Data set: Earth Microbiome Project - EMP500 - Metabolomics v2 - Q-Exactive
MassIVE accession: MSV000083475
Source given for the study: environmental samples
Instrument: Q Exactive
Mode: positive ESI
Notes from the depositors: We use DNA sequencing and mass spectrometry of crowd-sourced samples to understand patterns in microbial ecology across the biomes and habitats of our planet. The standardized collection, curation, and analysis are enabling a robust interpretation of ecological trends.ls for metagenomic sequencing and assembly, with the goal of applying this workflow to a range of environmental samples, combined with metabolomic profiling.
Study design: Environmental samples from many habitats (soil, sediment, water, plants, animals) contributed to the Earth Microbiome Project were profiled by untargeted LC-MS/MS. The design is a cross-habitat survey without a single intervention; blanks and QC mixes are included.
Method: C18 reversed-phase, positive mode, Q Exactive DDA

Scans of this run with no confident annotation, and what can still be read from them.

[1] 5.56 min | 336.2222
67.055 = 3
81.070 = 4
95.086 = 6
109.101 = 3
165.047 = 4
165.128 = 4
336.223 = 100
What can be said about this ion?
Likely formula C18H32O4 ([M+Na]+, ion C18H32NaO4+). What was isolated is the M+1 isotope of that ion.

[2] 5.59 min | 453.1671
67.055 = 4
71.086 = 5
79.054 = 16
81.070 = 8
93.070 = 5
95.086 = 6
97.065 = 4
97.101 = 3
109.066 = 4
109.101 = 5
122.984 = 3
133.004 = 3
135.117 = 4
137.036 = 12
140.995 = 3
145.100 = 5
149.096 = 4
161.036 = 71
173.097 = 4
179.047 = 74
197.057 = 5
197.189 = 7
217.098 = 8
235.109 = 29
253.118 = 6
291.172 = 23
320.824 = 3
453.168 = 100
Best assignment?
Likely formula C24H30O6 ([M+K]+, ion C24H30KO6+). This scan alone may not settle the call.

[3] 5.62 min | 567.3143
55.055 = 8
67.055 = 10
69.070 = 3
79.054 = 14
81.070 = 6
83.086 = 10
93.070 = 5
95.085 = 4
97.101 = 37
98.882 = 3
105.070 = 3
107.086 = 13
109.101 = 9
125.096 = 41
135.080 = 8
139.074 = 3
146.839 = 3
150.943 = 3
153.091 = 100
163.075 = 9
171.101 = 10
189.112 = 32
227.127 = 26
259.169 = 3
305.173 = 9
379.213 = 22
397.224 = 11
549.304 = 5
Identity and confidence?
Tentative composition C30H47O10+. This ion alone may not settle the call.
